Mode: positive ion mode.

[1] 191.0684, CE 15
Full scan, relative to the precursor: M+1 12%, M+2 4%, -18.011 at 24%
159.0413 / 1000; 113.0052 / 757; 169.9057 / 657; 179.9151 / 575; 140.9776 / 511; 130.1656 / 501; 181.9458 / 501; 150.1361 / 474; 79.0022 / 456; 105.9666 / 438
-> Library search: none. Formula: undetermined. Losses from the precursor: CH4O to 159.0413. It comes off at 17.8 min.

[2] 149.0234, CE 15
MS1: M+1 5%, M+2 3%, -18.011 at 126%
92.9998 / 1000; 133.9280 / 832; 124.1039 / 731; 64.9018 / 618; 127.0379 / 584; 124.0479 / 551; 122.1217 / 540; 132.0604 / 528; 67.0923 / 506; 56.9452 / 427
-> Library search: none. Formula: undetermined. It comes off at 17.8 min.

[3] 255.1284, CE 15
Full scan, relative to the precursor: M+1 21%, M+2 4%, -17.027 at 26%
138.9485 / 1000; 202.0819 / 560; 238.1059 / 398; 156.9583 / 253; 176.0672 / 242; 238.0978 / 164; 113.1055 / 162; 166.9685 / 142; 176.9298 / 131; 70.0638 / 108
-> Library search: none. Formula: undetermined. It comes off at 14.7 min.

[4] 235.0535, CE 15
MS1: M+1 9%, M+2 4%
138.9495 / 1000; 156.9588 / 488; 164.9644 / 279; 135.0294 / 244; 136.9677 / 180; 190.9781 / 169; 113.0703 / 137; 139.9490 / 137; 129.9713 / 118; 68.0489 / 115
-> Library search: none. Formula: undetermined. It comes off at 15.7 min.

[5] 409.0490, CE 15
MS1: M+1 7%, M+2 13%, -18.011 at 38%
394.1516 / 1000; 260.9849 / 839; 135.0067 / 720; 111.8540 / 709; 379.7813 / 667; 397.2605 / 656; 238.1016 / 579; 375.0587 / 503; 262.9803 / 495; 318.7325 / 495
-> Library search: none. Formula: undetermined. Losses from the precursor: H2S to 375.0587. It comes off at 15.0 min.

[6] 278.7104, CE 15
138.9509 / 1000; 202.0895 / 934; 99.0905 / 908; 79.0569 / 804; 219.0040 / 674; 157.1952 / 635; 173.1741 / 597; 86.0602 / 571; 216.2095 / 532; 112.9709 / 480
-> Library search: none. Formula: undetermined. It comes off at 15.9 min.

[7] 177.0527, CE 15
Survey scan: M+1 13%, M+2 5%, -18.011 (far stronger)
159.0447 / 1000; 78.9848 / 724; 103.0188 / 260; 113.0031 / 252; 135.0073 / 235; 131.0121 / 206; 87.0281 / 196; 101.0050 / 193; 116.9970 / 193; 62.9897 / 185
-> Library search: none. Formula: undetermined. Losses from the precursor: C2H6O to 131.0121. It comes off at 17.7 min.

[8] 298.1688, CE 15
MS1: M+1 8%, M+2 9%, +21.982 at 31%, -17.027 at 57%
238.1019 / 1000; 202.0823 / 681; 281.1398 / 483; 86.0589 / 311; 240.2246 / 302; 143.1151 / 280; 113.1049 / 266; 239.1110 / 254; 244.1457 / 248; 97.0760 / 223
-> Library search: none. Formula: undetermined. Losses from the precursor: NH3 to 281.1398. It comes off at 16.0 min.

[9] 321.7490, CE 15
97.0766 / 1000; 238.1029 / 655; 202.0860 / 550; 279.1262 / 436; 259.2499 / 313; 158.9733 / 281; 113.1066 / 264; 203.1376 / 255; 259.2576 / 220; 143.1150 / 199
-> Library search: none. Formula: undetermined. The spectrum may be mixed. It comes off at 15.3 min.

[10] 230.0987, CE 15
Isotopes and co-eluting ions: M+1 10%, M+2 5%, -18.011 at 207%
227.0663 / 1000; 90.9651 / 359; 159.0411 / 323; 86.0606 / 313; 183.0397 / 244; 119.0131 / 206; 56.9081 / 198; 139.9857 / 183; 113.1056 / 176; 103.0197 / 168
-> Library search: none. Formula: undetermined. It comes off at 17.6 min.

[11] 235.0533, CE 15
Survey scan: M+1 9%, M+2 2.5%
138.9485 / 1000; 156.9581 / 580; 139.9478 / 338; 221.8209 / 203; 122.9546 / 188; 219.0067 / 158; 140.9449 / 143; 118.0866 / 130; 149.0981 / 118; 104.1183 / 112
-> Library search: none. Formula: undetermined. It comes off at 14.6 min.

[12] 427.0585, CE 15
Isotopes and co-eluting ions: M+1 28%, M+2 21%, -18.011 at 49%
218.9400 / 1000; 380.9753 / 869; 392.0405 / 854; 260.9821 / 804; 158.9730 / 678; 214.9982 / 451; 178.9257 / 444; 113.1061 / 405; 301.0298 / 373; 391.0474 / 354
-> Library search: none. Formula: undetermined. It comes off at 15.8 min.

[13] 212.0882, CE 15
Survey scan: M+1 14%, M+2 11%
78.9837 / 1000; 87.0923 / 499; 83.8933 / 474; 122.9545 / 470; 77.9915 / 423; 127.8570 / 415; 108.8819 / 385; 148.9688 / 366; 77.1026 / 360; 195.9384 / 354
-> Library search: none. Formula: undetermined. It comes off at 17.3 min.

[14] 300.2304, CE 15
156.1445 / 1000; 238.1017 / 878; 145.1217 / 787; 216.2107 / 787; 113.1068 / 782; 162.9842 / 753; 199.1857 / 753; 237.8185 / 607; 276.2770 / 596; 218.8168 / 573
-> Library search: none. Formula: undetermined. The spectrum may be mixed. It comes off at 14.8 min.

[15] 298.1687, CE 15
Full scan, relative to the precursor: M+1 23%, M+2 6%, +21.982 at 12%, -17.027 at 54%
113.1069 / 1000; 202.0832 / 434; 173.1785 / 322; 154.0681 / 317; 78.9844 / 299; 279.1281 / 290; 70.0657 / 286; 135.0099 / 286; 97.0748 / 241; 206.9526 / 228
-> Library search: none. Formula: undetermined. It comes off at 15.3 min.

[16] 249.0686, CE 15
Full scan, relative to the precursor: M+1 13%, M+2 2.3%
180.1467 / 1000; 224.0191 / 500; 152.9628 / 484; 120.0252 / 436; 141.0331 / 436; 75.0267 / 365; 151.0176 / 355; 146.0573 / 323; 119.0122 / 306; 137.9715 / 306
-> Ion formula probably C12H13N2O2S+. Much of the strong signal is not assigned to this ion. It comes off at 17.5 min.

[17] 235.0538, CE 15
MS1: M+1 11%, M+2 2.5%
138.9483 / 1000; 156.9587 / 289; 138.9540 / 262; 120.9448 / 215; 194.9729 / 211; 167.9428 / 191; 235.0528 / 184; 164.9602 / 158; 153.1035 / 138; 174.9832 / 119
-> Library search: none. Formula: undetermined. It comes off at 16.0 min.

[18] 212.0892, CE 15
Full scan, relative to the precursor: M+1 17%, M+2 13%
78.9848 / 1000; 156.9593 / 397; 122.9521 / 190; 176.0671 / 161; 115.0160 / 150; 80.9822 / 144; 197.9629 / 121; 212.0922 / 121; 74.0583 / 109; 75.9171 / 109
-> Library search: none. Formula: undetermined. Losses from the precursor: 2 H2O to 176.0671. It comes off at 15.4 min.

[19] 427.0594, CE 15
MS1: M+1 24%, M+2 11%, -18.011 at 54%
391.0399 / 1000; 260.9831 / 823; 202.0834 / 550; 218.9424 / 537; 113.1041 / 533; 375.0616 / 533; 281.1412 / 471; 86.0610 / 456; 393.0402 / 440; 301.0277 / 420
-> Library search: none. Formula: undetermined. Losses from the precursor: 2 H2O to 391.0399. It comes off at 15.2 min.

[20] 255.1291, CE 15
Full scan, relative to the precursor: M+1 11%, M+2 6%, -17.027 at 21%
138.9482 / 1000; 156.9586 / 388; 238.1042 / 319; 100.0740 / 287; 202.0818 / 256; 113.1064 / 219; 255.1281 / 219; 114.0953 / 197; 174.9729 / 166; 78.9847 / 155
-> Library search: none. Formula: undetermined. Losses from the precursor: NH3 to 238.1042. It comes off at 15.0 min.

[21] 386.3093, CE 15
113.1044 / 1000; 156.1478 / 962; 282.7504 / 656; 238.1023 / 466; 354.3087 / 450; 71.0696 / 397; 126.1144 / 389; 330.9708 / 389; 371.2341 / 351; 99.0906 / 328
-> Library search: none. Formula: undetermined. The spectrum may be mixed. It comes off at 15.2 min.

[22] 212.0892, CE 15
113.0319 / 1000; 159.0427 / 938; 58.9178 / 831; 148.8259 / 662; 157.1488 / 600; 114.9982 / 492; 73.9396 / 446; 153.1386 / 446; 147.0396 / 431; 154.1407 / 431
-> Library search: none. Formula: undetermined. It comes off at 16.3 min.

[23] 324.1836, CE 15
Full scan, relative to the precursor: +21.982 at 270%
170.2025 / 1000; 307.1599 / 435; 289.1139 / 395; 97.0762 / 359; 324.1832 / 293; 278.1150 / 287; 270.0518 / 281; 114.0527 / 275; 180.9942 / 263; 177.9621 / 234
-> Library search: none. Formula: undetermined. It comes off at 17.4 min.

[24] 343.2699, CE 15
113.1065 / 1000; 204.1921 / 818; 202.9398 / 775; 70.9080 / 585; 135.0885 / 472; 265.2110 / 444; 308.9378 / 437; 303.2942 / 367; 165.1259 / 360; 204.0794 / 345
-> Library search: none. Formula: undetermined. The spectrum may be mixed. It comes off at 15.2 min.

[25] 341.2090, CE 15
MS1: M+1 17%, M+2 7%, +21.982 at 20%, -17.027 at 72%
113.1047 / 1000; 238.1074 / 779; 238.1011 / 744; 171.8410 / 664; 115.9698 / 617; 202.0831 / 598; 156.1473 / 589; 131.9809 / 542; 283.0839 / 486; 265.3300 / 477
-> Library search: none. Formula: undetermined. It comes off at 16.0 min.

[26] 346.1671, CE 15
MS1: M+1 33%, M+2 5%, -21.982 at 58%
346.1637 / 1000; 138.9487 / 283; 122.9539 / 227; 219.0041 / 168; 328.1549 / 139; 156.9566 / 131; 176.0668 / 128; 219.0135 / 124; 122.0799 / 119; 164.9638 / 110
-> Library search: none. Formula: undetermined. Losses from the precursor: H2O to 328.1549. It comes off at 16.4 min.

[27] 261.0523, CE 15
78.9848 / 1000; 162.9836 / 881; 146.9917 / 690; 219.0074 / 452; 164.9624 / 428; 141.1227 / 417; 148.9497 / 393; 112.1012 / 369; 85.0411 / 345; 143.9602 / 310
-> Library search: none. Formula: undetermined. It comes off at 14.9 min.

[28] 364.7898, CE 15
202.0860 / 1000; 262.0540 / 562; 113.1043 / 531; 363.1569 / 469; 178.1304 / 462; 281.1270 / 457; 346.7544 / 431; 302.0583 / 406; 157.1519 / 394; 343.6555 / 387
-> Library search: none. Formula: undetermined. The spectrum may be mixed. It comes off at 15.3 min.

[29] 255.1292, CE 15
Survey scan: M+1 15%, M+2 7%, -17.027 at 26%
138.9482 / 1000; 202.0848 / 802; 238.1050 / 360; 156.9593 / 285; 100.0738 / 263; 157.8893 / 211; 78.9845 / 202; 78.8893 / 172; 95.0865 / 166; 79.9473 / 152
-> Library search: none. Formula: undetermined. It comes off at 15.8 min.

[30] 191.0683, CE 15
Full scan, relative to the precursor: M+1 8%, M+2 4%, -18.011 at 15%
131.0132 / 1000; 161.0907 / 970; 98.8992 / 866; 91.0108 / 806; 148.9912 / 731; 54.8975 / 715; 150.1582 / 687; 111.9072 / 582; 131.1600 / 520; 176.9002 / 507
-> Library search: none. Formula: undetermined. It comes off at 17.1 min.

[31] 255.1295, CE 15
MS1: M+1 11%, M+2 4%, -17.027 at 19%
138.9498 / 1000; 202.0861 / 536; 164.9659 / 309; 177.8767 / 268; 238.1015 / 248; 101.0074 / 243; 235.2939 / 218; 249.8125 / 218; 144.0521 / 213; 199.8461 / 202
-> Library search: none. Formula: undetermined. Losses from the precursor: NH3 to 238.1015. It comes off at 16.7 min.

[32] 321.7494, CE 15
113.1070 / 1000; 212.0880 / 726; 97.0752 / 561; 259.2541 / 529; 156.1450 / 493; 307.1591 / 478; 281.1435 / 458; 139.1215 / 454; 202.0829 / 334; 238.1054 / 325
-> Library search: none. Formula: undetermined. The spectrum may be mixed. It comes off at 14.6 min.

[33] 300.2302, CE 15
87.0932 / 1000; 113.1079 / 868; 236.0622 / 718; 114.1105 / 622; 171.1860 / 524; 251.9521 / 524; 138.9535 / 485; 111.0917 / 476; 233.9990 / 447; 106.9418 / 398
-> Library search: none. Formula: undetermined. Losses from the precursor: C5H7NO3 to 171.1860. It comes off at 15.6 min.

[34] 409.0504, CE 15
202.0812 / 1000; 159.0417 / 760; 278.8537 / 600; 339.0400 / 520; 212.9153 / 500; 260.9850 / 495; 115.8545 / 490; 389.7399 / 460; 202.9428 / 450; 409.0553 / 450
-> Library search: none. Formula: undetermined. The spectrum may be mixed. It comes off at 14.6 min.

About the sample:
Acquired on: Waters SYNAPT G2-S
